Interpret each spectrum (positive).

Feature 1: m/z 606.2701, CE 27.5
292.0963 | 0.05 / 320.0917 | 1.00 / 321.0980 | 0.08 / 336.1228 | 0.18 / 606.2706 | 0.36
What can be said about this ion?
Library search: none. Ranked ion formulas (unconfirmed): C34H40NO9+ (100% of fragment height).

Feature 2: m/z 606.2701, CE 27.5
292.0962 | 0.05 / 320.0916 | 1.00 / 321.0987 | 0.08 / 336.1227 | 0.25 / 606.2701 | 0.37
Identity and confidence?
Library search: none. Ranked ion formulas (unconfirmed): C34H40NO9+ (100% of fragment height).

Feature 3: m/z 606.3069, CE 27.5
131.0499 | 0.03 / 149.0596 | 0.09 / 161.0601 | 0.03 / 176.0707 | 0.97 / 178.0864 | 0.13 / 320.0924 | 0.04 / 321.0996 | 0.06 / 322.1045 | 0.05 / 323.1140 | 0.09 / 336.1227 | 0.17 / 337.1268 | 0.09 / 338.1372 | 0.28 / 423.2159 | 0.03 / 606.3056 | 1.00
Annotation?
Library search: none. Ranked ion formulas (unconfirmed): C35H44NO8+ (90% of fragment height); C30H49NNaO8S+ (98% of fragment height).

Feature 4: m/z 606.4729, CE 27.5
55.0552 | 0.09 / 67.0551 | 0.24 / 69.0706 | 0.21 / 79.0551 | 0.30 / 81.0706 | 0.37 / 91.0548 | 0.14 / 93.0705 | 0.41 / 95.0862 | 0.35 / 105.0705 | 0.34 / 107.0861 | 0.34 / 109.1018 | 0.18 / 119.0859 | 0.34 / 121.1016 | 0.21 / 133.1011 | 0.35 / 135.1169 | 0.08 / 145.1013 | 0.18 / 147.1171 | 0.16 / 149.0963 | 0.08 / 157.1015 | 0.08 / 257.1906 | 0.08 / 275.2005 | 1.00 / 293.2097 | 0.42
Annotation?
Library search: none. Formula: undetermined. Fragments with one fitting formula: 157.1015 C12H13+, 149.0963 C10H13O+, 147.1171 C11H15+, 145.1013 C11H13+, 135.1169 C10H15+, 133.1011 C10H13+, 121.1016 C9H13+, 119.0859 C9H11+, 109.1018 C8H13+, 107.0861 C8H11+, 105.0705 C8H9+, 95.0862 C7H11+, 93.0705 C7H9+, 91.0548 C7H7+, 81.0706 C6H9+, 69.0706 C5H9+.

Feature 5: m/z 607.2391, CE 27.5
161.0598 | 0.20 [C10H9O2+] / 166.0627 | 0.18 [C9H10O3+•] / 181.0860 | 0.64 [C10H13O3+] / 190.0631 | 0.32 [C11H10O3+•] / 201.0909 | 0.15 [C13H13O2+] / 205.0862 | 0.72 [C12H13O3+] / 305.1179 | 0.17 [C20H17O3+] / 307.1331 | 0.25 [C20H19O3+] / 309.1115 | 0.16 [C19H17O4+] / 310.1201 | 0.17 [C19H18O4+•] / 319.0836 | 0.25 / 320.0909 | 0.57 / 321.0918 | 0.34 [C23H13O2+] / 323.1269 | 0.41 [C20H19O4+] / 334.1072 | 0.51 / 335.1290 | 0.42 [C21H19O4+] / 336.1287 | 0.24 / 338.1504 | 0.44 [C21H22O4+•] / 341.1384 | 0.21 [C20H21O5+] / 367.1550 | 0.46 [C22H23O5+] / 369.1694 | 1.00 [C22H25O5+] / 547.2175 | 0.21 [C28H35O11+ loss of C2H4O2]
Which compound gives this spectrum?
[M+H]+ of C30H38O13; a weak lead is Woorenoside II, COc1cc(C2Oc3c(OC)cc(C=CCOC4OC(CO)C(O)C(O)C4O)cc3C2COC(C)=O)cc(OC)c1OC or something close to it. Class: 2-arylbenzofuran flavonoids. Confidence 0.51.

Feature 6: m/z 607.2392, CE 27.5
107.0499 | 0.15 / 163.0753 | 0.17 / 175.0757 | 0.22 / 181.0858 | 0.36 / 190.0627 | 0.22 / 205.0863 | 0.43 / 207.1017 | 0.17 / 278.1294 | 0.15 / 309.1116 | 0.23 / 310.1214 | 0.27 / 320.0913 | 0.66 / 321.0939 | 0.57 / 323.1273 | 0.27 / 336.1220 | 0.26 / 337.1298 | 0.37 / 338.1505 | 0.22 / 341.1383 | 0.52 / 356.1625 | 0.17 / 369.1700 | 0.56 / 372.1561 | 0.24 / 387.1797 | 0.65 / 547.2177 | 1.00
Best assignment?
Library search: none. Formula: undetermined. Precursor loses C2H4O2 to 547.2177. Fragments with one fitting formula: 107.0499 C7H7O+.

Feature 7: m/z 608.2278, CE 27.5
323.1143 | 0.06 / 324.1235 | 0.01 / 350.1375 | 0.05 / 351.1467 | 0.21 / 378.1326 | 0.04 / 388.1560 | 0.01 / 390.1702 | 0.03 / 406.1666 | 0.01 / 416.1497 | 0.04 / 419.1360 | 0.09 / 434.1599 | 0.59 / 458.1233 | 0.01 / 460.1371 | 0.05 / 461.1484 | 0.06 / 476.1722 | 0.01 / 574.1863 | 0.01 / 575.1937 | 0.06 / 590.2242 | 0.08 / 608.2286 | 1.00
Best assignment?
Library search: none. Ranked ion formulas (unconfirmed): C36H34NO8+ (88% of fragment height). If right, neutral C36H33NO8, [M+H]+. Assuming C36H34NO8+: peaks explained: 434.1599 C25H24NO6+, 416.1497 C25H22NO5+, 390.1702 C24H24NO4+, 378.1326 C22H20NO5+, 350.1375 C21H20NO4+.

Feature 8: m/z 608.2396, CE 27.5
292.0967 | 0.15 [C18H14NO3+] / 299.0916 | 0.04 [C17H15O5+] / 300.0943 | 0.08 / 306.0757 | 0.04 [C18H12NO4+] / 318.0764 | 0.04 [C19H12NO4+] / 319.0826 | 0.09 [C16H15O7+] / 320.0916 | 0.71 [C19H14NO4+] / 321.0992 | 0.32 [C19H15NO4+•] / 322.1067 | 0.09 [C19H16NO4+] / 334.1076 | 0.16 [C20H16NO4+] / 336.1229 | 1.00 [C20H18NO4+] / 608.2387 | 0.19 [precursor]
Which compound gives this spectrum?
Best ion formula, uncertain: C35H34N3O7+. Confidence 0.82.

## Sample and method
Species named by the depositors: Coptis chinensis
Instrument: Q Exactive
Title: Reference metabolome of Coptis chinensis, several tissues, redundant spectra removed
